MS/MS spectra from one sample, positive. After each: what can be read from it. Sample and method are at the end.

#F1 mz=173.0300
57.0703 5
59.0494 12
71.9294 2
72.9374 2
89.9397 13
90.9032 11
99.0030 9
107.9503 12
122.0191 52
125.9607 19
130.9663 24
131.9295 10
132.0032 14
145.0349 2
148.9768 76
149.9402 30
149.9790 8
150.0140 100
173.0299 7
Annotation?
Reads as inorganic or metal-containing ion. RT 6.7 min.

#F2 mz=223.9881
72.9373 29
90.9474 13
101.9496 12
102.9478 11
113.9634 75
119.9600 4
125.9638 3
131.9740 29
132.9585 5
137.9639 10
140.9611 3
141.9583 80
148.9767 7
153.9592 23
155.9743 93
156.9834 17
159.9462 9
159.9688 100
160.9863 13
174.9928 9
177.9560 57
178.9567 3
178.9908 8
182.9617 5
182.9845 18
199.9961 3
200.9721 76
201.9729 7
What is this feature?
Reads as inorganic or metal-containing ion. RT 6.8 min.

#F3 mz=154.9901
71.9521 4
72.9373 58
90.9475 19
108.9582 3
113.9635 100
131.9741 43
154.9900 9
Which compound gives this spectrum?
Reads as inorganic or metal-containing ion. RT 6.8 min.

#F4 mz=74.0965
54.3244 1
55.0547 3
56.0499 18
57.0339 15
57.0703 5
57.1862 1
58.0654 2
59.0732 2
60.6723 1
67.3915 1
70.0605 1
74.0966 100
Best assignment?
Ion C4H12N+, likely [M+H]+ of C4H11N; structure open. RT 6.7 min.

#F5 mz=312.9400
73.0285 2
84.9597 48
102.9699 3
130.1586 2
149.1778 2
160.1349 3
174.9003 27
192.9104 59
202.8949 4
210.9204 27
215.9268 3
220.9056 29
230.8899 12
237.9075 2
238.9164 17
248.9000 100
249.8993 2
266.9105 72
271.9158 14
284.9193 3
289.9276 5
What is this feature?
Reads as inorganic or metal-containing ion. RT 6.7 min.

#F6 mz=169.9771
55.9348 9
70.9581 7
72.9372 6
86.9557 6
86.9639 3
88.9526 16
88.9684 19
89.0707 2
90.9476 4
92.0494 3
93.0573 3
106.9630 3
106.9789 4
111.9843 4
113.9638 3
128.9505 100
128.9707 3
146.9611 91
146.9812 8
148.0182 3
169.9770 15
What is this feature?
Reads as inorganic or metal-containing ion. RT 6.9 min.

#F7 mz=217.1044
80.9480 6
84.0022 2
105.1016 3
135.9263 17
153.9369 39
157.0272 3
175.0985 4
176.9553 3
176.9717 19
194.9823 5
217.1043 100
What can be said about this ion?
Reads as inorganic or metal-containing ion. RT 6.7 min.

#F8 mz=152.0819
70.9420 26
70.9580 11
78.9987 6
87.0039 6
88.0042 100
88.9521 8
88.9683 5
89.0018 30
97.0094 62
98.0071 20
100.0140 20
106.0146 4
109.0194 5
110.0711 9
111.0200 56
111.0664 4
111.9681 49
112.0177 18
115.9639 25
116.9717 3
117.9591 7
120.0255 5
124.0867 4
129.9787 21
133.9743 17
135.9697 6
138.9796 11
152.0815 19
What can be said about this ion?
Best ion formula, uncertain: C7H10N3O+. Some main peaks are unassigned, so the spectrum may be mixed. RT 6.6 min.

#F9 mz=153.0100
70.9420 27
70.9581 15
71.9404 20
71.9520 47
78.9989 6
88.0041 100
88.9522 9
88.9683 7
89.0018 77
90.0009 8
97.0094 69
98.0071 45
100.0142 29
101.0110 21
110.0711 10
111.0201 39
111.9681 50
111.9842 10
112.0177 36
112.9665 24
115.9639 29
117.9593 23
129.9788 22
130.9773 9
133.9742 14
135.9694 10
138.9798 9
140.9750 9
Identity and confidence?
Reads as inorganic or metal-containing ion. A better scan would help confirm this. RT 6.9 min.

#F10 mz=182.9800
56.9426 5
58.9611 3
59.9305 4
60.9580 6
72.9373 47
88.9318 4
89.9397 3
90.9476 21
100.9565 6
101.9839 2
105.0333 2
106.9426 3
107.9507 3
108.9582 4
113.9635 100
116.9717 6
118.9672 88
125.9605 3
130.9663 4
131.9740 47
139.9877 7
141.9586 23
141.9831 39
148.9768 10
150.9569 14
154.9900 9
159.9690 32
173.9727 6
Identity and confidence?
Reads as inorganic or metal-containing ion. RT 6.7 min.

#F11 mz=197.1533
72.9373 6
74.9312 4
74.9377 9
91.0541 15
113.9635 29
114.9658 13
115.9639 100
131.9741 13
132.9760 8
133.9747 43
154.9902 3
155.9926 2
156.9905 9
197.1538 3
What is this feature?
Best ion formula, uncertain: C12H21O2+. Some main peaks are unassigned, so the spectrum may be mixed. RT 6.7 min.

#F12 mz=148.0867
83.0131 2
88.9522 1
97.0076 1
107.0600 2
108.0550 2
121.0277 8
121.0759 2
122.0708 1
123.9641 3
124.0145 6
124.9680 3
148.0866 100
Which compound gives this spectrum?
The ion is C8H10N3+. A better scan would help confirm this. RT 6.8 min.

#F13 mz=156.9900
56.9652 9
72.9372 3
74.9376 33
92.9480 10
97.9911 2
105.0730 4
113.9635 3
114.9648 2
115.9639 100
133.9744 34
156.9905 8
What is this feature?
Reads as inorganic or metal-containing ion. RT 6.8 min.

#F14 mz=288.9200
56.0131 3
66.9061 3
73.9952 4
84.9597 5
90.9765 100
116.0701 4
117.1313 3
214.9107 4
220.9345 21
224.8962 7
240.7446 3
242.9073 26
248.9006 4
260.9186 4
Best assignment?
Reads as inorganic or metal-containing ion. A better scan would help confirm this. RT 6.6 min.

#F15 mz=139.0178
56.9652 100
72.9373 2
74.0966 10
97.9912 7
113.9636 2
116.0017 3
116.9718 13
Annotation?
Reads as inorganic or metal-containing ion. RT 6.8 min.

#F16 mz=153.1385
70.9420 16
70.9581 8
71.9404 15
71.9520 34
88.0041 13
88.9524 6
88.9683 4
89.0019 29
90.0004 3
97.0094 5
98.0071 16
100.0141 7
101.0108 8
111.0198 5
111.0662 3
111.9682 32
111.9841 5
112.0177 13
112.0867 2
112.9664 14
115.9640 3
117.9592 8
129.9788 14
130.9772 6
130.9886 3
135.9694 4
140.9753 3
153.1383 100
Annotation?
Best ion formula, uncertain: C9H17N2+. This ion alone may not settle the call. Some main peaks are unassigned, so the spectrum may be mixed. RT 6.7 min.

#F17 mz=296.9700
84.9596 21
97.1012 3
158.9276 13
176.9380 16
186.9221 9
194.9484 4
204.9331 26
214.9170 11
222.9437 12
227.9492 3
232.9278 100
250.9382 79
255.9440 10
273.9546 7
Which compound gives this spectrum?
Reads as inorganic or metal-containing ion. RT 6.9 min.

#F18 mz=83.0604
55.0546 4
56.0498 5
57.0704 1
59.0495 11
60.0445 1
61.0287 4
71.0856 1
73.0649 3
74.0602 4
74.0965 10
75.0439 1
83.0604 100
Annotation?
Best ion formula, uncertain: C4H7N2+. RT 6.8 min.

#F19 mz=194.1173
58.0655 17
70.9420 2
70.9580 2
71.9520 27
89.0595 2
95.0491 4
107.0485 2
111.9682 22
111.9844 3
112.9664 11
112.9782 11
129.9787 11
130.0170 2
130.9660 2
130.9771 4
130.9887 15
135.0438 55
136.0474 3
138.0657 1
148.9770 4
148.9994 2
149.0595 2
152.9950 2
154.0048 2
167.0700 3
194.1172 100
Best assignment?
Ion C11H16NO2+, likely [M]+ of C11H16NO2; structure open. RT 6.7 min.

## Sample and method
Source given for the study: food fermentation metagenome
Instrument: Q Exactive
Preparation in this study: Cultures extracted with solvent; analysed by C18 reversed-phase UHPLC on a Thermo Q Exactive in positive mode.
Method: C18 RP-UHPLC positive, Q Exactive
Study: cheese cultures - Jan 2018
